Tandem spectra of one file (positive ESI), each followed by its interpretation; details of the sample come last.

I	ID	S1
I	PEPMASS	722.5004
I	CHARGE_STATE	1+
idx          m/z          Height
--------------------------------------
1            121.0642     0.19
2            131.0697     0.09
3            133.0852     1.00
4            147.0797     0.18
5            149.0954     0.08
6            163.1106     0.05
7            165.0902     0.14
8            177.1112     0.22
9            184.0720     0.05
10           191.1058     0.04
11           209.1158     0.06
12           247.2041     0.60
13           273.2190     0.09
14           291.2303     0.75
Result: [M+NH4]+ of C37H68O12; a weak lead is CCCCCCCCCc1ccc(OCCOCCOCCOCCOCCOCCOCCOCCOCCOCCOCCO)cc1 or something close to it. Class: Phenol ethers. RT 779 s.
Assigned peaks: 121.0642 C8H9O+; 131.0697 C6H11O3+; 133.0852 C6H13O3+; 147.0797 C10H11O+; 149.0954 C10H13O+; 163.1106 C11H15O+; 165.0902 C10H13O2+; 177.1112 C8H17O4+; 191.1058 C12H15O2+; 209.1158 C12H17O3+; 247.2041 C17H27O+; 273.2190 C19H29O+; 291.2303 C19H31O2+
Possible structures for C37H68O12 [M+NH4]+ (probability): CCCCCCCCCc1ccc(OCCOCCOCCOCCOCCOCCOCCOCCOCCOCCOCCO)cc1: 0.22; CCCCCCC(C)(C)c1ccc(OCCOCCOCCOCCOCCOCCOCCOCCOCCOCCOCCO)cc1: 0.05; CCC(C)CCC(CC)c1ccc(OCCOCCOCCOCCOCCOCCOCCOCCOCCOCCOCCO)cc1: 0.05; CCCCCC(C)(CC)c1ccc(OCCOCCOCCOCCOCCOCCOCCOCCOCCOCCOCCO)cc1: 0.04; none of these: 0.64

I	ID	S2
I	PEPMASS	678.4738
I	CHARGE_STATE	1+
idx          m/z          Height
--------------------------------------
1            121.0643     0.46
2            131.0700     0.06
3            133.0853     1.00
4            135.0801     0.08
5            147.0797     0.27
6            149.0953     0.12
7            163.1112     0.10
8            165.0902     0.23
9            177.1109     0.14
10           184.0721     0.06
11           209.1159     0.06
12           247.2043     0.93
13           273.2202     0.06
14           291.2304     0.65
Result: [M+NH4]+ of C35H64O11; a weak lead is CCCCCCCCCc1ccc(OCCOCCOCCOCCOCCOCCOCCOCCOCCOCCO)cc1 or something close to it. Class: Phenol ethers. RT 782 s.
Assigned peaks: 121.0643 C8H9O+; 131.0700 C6H11O3+; 133.0853 C6H13O3+; 135.0801 C9H11O+; 147.0797 C10H11O+; 149.0953 C10H13O+; 163.1112 C11H15O+; 165.0902 C10H13O2+; 177.1109 C8H17O4+; 209.1159 C12H17O3+; 247.2043 C17H27O+; 273.2202 C19H29O+; 291.2304 C19H31O2+
Possible structures for C35H64O11 [M+NH4]+ (probability): CCCCCCCCCc1ccc(OCCOCCOCCOCCOCCOCCOCCOCCOCCOCCO)cc1: 0.18; CC(C)CC(C)CC(C)c1ccc(OCCOCCOCCOCCOCCOCCOCCOCCOCCOCCO)cc1: 0.06; CCC(C)CCC(CC)c1ccc(OCCOCCOCCOCCOCCOCCOCCOCCOCCOCCO)cc1: 0.06; CCCCCCC(C)(C)c1ccc(OCCOCCOCCOCCOCCOCCOCCOCCOCCOCCO)cc1: 0.04; CC(C)CCCCCCc1ccc(OCCOCCOCCOCCOCCOCCOCCOCCOCCOCCO)cc1: 0.03; none of these: 0.63

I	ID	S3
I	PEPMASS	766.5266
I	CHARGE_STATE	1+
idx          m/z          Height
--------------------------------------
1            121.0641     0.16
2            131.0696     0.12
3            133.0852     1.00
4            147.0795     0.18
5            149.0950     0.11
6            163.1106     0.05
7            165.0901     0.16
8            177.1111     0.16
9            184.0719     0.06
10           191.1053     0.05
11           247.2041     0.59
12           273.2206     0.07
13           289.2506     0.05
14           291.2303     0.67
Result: [M+NH4]+ of C39H72O13; a weak lead is CCCCCCCCCc1ccc(OCCOCCOCCOCCOCCOCCOCCOCCOCCOCCOCCOCCO)cc1 or something close to it. Class: Phenol ethers. RT 771 s.
Assigned peaks: 121.0641 C8H9O+; 131.0696 C6H11O3+; 133.0852 C6H13O3+; 147.0795 C10H11O+; 149.0950 C10H13O+; 163.1106 C11H15O+; 165.0901 C10H13O2+; 177.1111 C8H17O4+; 191.1053 C12H15O2+; 247.2041 C17H27O+; 273.2206 C19H29O+; 289.2506 C20H33O+; 291.2303 C19H31O2+
Possible structures for C39H72O13 [M+NH4]+ (probability): CCCCCCCCCc1ccc(OCCOCCOCCOCCOCCOCCOCCOCCOCCOCCOCCOCCO)cc1: 0.23; CCC(C)CCC(CC)c1ccc(OCCOCCOCCOCCOCCOCCOCCOCCOCCOCCOCCOCCO)cc1: 0.04; CCCCCCC(C)(C)c1ccc(OCCOCCOCCOCCOCCOCCOCCOCCOCCOCCOCCOCCO)cc1: 0.03; none of these: 0.70

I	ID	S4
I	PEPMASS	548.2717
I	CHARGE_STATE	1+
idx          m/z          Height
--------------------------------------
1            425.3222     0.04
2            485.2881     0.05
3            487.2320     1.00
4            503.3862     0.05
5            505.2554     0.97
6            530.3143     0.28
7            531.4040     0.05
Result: Composition C27H44NNaO7P+; not identified further. This scan alone may not settle the call. Some main peaks are unassigned, so the spectrum may be mixed. RT 782 s.

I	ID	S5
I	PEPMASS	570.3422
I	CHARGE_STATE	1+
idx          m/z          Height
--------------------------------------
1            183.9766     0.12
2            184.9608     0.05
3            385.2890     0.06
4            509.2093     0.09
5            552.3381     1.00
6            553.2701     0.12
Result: Ion formula probably C30H51NO7P+. The selected precursor is its M+2 isotope peak. RT 758 s.

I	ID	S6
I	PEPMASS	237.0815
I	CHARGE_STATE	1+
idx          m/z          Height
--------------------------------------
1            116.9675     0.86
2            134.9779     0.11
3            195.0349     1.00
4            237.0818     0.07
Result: Probably not a sample metabolite as such: calcium adduct ion, CaC8H21O3S+. RT 767 s.

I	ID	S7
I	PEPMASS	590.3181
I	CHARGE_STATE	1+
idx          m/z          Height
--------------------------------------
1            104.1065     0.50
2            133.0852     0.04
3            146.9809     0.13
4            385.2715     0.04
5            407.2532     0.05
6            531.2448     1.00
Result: Probably LPC 22:6, C30H50NO7P, as [M+Na]+. RT 759 s.
Assigned peaks: 104.1065 C5H14NO+; 146.9809 C2H5NaO4P+; 385.2715 C25H37O3+; 531.2448 C27H41NaO7P+ (loss of C3H9N)

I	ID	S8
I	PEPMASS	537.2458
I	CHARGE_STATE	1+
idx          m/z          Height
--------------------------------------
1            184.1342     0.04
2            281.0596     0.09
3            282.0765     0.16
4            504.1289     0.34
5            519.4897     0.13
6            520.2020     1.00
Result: Likely siloxane background ion. This scan alone may not settle the call. RT 752 s.

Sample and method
Organism: Mus musculus
Acquired on: LTQ Orbitrap Velos Pro
Sample: time: 7 days; material: lung; method: lipidomics LC-MS/MS positive mode, LTQ Orbitrap Velos Pro
Project: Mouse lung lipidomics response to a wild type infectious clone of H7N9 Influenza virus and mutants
Keywords: omics, lipidomics, H7N9
